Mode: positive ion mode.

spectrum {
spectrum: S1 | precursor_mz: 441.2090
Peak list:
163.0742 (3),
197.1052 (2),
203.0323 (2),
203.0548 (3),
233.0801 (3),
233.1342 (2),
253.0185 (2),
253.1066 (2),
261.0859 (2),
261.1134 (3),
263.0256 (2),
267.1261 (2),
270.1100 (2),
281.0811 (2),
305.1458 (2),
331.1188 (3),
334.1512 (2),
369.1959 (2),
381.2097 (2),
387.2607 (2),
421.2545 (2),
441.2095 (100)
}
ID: Best ion formula, uncertain: C20H34NaO9+. This ion alone may not settle the call. RT = 4.1 min

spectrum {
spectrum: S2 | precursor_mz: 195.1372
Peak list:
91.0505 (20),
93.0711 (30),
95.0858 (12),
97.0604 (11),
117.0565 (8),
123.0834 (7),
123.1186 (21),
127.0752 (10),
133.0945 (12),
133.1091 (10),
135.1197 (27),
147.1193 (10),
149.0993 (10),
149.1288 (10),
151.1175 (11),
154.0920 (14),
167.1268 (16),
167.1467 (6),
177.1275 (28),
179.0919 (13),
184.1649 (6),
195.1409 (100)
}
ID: Losses from the precursor: H2O to 177.1275, C5H8 to 127.0752. By mass alone: 123.1186 C9H15+, 93.0711 C7H9+. RT = 4.2 min

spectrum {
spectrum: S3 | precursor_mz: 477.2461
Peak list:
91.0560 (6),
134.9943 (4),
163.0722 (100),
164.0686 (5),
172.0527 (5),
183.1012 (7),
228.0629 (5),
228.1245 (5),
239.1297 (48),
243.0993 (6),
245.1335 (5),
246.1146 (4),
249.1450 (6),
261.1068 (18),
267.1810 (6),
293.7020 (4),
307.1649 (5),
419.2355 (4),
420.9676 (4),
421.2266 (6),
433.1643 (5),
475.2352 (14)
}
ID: Composition C26H37O8+; not identified further. This ion alone may not settle the call. Much of the strong signal is not assigned to this ion. RT = 4.0 min

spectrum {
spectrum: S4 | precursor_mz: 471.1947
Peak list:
133.0120 (3),
147.1001 (2),
219.0533 (4),
233.0781 (48),
234.0838 (8),
261.0237 (3),
261.1079 (100) <C13H18NaO4+>,
262.1125 (10),
263.0858 (2),
267.1250 (2),
337.1135 (5),
365.1940 (3),
376.1778 (2),
391.2361 (2),
401.2102 (3),
418.2547 (3),
424.0940 (3),
433.2693 (3),
435.2139 (2),
453.2112 (3),
469.2243 (2),
469.2563 (2)
}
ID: Ion C24H32NaO8+, likely [M+Na]+ of C24H32O8; structure open. Confidence 0.78. RT = 3.9 min

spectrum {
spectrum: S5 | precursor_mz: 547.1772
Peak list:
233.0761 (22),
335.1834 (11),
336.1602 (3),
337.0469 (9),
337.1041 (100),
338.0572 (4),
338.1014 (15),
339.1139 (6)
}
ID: Formula candidates: C22H31N2O14+ (92% of fragment height). RT = 3.8 min

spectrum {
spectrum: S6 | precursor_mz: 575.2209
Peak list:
261.1080 (29) <C13H18NaO4+>,
262.1169 (4),
335.1817 (3),
337.1041 (100),
338.1075 (20),
339.1158 (2),
365.1340 (7)
}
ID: Best ion formula, uncertain: C31H36NaO9+. Confidence 0.60. RT = 3.9 min

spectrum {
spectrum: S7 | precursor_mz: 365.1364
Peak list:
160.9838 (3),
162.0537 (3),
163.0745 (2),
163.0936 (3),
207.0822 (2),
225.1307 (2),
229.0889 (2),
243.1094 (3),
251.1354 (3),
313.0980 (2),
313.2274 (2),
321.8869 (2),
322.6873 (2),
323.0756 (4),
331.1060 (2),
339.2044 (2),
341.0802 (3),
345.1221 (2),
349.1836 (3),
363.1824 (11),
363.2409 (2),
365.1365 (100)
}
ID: Composition C20H22NaO5+; not identified further. This ion alone may not settle the call. RT = 4.1 min

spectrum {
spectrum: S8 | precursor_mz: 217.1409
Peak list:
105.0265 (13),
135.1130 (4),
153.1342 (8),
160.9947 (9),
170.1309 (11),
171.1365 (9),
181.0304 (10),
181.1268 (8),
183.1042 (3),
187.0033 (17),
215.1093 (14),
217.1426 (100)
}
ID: Best ion formula, uncertain: C11H21O4+. A better scan would help confirm this. RT = 3.9 min

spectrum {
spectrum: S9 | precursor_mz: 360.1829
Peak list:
154.0960 (6),
162.9925 (7),
163.0758 (100) <C10H11O2+>,
164.0785 (18),
165.0779 (7),
175.0342 (9),
183.1069 (9),
197.1126 (6),
216.9857 (6),
218.9813 (6),
223.1340 (7) <C13H19O3+>,
227.1236 (6),
233.1580 (7),
239.2407 (6),
241.1032 (5) <C19H13+>,
255.2241 (6),
299.1710 (6),
319.1883 (7),
323.1353 (6),
327.1184 (5),
332.1224 (5),
343.1682 (6)
}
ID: Tentatively Di(propylene glycol) dibenzoate, CC(COCC(C)OC(=O)c1ccccc1)OC(=O)c1ccccc1 or a related isomer (C20H22O5, [M+NH4]+). A better scan would help confirm this. Confidence 0.58. RT = 3.9 min.
Structure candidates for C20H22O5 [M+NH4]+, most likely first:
Di(propylene glycol) dibenzoate, CC(COCC(C)OC(=O)c1ccccc1)OC(=O)c1ccccc1, p=26%
2-(2-benzoyloxypropoxy)propyl benzoate, CC(COC(=O)c1ccccc1)OCC(C)OC(=O)c1ccccc1, p=9%
2-(1-benzoyloxypropan-2-yloxy)propyl benzoate, CC(COC(=O)c1ccccc1)OC(C)COC(=O)c1ccccc1, p=8%
3-(3-benzoyloxypropoxy)propyl benzoate, O=C(OCCCOCCCOC(=O)c1ccccc1)c1ccccc1, p=6%
not listed, p=51%

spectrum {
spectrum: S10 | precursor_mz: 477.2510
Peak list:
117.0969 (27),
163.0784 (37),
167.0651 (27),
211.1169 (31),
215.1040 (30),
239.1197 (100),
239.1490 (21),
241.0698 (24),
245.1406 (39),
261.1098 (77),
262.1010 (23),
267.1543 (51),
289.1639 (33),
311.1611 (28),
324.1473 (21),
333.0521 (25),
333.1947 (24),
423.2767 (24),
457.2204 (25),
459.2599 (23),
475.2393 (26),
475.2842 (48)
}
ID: Composition C26H37O8+; not identified further. A better scan would help confirm this. Much of the strong signal is not assigned to this ion. RT = 4.1 min

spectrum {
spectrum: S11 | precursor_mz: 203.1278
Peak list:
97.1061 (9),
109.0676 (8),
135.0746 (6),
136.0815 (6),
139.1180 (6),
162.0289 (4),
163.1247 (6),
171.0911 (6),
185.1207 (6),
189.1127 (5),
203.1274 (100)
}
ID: Composition C10H19O4+; not identified further. A better scan would help confirm this. RT = 3.9 min

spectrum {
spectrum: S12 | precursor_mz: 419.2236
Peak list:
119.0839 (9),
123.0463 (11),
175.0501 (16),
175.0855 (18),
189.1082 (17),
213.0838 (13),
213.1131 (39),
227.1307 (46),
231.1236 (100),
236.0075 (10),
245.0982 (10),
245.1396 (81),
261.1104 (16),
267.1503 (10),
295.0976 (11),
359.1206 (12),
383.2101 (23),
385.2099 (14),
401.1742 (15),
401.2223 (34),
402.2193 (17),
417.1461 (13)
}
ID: Best ion formula, uncertain: C20H35O9+. A better scan would help confirm this. RT = 4.1 min

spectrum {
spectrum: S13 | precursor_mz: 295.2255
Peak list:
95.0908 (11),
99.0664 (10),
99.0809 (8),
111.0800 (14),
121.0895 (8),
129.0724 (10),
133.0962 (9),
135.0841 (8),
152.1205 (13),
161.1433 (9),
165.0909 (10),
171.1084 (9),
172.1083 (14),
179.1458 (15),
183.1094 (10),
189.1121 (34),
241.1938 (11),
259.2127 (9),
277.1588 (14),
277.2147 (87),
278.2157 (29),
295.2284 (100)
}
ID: Best ion formula, uncertain: C18H31O3+. RT = 4.2 min

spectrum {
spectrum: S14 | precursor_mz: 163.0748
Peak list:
105.0336 (36) <C7H5O+>,
106.0375 (3),
163.0744 (100) <C10H11O2+ (precursor)>
}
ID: Composition C10H11O2+; not identified further. Possibly formed in the source. Confidence 1.00. RT = 4.0 min

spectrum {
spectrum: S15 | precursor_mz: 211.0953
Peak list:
97.9892 (3),
99.0446 (8) <C5H7O2+>,
101.0577 (4),
104.9915 (4),
105.0345 (31) <C7H5O+>,
105.0679 (5),
106.0308 (7),
120.0770 (3),
127.0832 (6),
131.0728 (6),
133.1031 (5),
147.1207 (3),
149.0241 (13) <C8H5O3+>,
149.0591 (100) <C9H9O2+>,
149.1190 (4),
150.0396 (3),
150.1352 (4),
153.1136 (5),
165.1294 (4),
171.1035 (16),
175.1149 (6),
195.1216 (5)
}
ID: Tentatively 2-(2-Hydroxyethoxy)ethyl benzoate, O=C(OCCOCCO)c1ccccc1 (C11H14O4, [M+H]+). Confidence 0.60. RT = 4.0 min.
Structure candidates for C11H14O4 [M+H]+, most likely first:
2-(2-Hydroxyethoxy)ethyl benzoate, O=C(OCCOCCO)c1ccccc1, p=60%
2-(methoxymethoxy)ethyl benzoate, COCOCCOC(=O)c1ccccc1, p=5%
not listed, p=35%

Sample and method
Source given for the study: environmental samples
Acquired on: maXis
Setting: temperate forest facility
Treatment: cadaver decomposition
Method: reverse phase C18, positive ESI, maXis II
Material: soil swab near human cadaver
Dataset: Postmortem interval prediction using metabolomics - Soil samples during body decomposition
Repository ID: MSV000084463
